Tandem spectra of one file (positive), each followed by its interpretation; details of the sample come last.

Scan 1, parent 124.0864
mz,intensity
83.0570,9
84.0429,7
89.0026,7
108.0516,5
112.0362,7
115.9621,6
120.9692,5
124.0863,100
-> Ion formula C6H10N3+; adduct and structure open. A better scan would help confirm this. Eluted at 7.6 min.

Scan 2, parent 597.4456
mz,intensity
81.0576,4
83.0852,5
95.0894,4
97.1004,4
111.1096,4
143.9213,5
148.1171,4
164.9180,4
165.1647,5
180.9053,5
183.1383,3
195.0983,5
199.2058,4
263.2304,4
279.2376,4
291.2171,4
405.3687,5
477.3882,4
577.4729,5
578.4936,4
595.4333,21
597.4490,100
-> Ion formula probably C36H62NaO5+. This ion alone may not settle the call. Eluted at 7.9 min.

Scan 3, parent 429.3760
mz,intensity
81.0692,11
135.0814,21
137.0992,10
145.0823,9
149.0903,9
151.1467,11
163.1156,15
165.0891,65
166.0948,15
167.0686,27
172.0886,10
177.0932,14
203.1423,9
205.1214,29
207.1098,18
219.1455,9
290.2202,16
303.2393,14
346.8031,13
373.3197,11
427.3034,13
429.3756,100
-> Fragments with one fitting formula: 81.0692 C6H9+. Formula: undetermined. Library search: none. Eluted at 8.9 min.

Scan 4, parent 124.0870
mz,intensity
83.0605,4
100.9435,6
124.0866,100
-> Ion formula probably C6H10N3+. A better scan would help confirm this. Eluted at 9.6 min.

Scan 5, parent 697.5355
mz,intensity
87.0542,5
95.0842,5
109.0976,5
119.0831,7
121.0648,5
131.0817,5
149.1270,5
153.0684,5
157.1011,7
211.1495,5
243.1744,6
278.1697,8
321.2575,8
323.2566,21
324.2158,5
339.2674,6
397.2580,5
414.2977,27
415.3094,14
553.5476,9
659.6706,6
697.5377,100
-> Fragments with one fitting formula: 157.1011 C12H13+, 149.1270 C6H17N2O2+, 121.0648 C8H9O+, 87.0542 C3H7N2O+. Formula: undetermined. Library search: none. Eluted at 8.5 min.

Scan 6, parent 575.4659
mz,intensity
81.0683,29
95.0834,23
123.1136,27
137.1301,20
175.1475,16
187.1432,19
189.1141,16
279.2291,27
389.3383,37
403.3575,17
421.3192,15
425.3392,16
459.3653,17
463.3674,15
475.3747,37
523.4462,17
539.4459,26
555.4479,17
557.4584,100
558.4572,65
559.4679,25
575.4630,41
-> Ion formula probably C36H63O5+. A better scan would help confirm this. Eluted at 7.7 min.

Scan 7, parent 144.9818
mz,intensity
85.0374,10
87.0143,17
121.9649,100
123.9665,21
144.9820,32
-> Reads as inorganic or metal-containing ion. Eluted at 8.2 min.

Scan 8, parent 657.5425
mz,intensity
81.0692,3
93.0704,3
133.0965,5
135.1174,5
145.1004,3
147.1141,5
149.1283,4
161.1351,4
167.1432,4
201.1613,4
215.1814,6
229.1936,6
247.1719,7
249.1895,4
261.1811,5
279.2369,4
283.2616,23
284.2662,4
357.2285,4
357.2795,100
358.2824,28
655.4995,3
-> Ion C42H73O5+, likely [M+H]+ of C42H72O5; structure open. A better scan would help confirm this. Eluted at 8.3 min.
Peak assignments: 229.1936: C17H25+ | 283.2616: C18H35O2+ | 357.2795: C24H37O2+
Ranked candidates for C42H72O5 [M+H]+: CCCCCCCCC=CCCCCCCCC(=O)OC1CCC2(C)C(C1)CC(O)C1C2CCC2(C)C(C(C)CCC(=O)O)CCC12 (in silico), p=10% | CCCCCCCCC=CCCCCCCCC(=O)OC1CC2CC(O)CCC2(C)C2CCC3(C)C(C(C)CCC(=O)O)CCC3C12, p=3% | CCCCCCCCC=CCCCCCCCC(=O)OC1CCC2(C)C(CCC3C2CC(O)C2(C)C(C(C)CCC(=O)O)CCC32)C1, p=3% | none of these, p=84%

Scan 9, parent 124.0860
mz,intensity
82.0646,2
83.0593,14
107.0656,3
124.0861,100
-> Ion formula C6H10N3+; adduct and structure open. A better scan would help confirm this. Eluted at 8.7 min.
Peak assignments: 82.0646: C5H8N+ (loss of CH2N2) | 83.0593: C4H7N2+ (loss of C2H3N) | 124.0861: precursor

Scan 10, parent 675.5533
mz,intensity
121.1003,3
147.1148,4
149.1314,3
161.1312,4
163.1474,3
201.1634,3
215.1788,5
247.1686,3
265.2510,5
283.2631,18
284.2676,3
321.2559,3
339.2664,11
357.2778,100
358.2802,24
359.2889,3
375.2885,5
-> Ion C42H75O6+, likely [M+H]+ of C42H74O6; structure open. Likely class: Steroids and steroid derivatives. Eluted at 8.5 min.
Peak assignments: 215.1788: C16H23+ | 265.2510: C18H33O+ | 283.2631: C18H35O2+ | 339.2664: C24H35O+ | 357.2778: C24H37O2+ | 375.2885: C24H39O3+
Ranked candidates for C42H74O6 [M+H]+: CCCCCCC(O)CCCCCCCCCCC(=O)OC1CCC2(C)C(CCC3C2CC(O)C2(C)C(C(C)CCC(=O)O)CCC32)C1 (in silico), p=8% | CCCCCCC(O)CCCCCCCCCCC(=O)OC1CCC2(C)C(C1)CC(O)C1C2CCC2(C)C(C(C)CCC(=O)O)CCC12 (in silico), p=6% | none of these, p=86%

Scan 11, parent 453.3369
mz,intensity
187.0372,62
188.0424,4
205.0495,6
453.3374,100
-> Ion formula probably C30H45O3+. A better scan would help confirm this. Eluted at 8.9 min.
Peak assignments: 187.0372: C11H7O3+ | 453.3374: precursor

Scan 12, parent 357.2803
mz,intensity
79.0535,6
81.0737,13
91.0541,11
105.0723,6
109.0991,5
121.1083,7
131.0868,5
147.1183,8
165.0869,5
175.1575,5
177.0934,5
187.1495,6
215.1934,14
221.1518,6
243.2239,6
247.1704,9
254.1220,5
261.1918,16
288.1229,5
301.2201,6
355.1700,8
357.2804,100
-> Fragments with one fitting formula: 91.0541 C7H7+, 79.0535 C6H7+. Possible markers: 91.0541 (benzyl or tropylium). Formula: undetermined. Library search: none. Eluted at 9.4 min.

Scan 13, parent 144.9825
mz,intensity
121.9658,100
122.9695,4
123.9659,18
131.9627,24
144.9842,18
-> Reads as inorganic or metal-containing ion. Eluted at 10.0 min.

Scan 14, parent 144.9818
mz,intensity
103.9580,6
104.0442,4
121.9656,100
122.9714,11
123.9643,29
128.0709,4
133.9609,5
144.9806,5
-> Reads as inorganic or metal-containing ion. Eluted at 9.6 min.

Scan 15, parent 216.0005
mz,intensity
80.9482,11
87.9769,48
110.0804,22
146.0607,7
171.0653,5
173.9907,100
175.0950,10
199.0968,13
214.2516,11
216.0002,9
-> Ion formula probably C8H11BrNO+. A better scan would help confirm this. Eluted at 9.6 min.

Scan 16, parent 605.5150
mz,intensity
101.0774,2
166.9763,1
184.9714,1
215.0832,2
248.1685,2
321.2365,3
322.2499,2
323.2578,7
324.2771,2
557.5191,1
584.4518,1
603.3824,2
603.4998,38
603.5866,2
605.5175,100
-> Ion formula probably C37H70N2O2P+. A better scan would help confirm this. Eluted at 9.2 min.

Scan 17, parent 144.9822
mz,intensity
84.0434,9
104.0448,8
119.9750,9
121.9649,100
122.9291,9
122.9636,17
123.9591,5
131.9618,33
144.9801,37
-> Reads as inorganic or metal-containing ion. Eluted at 9.0 min.

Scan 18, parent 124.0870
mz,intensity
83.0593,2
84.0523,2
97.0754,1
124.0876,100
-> Ion formula C6H10N3+; adduct and structure open. Eluted at 10.0 min.
Peak assignments: 83.0593: C4H7N2+ (loss of C2H3N) | 97.0754: C5H9N2+ (loss of HCN) | 124.0876: precursor

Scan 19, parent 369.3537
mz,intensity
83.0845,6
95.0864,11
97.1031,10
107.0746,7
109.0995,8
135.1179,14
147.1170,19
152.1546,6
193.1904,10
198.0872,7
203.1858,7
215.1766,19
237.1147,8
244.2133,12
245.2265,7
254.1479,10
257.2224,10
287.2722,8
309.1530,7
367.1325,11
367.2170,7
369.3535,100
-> Fragments with one fitting formula: 147.1170 C11H15+, 83.0845 C6H11+. Formula: undetermined. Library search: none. Eluted at 9.3 min.

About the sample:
Organism or sample type: Homo sapiens
Acquired on: maXis
This injection: clinical group: healthy; method: reverse phase C18, ESI positive, maXis II; material: feces; extract: methanol-water (1:1)
Title: twin study
Accession: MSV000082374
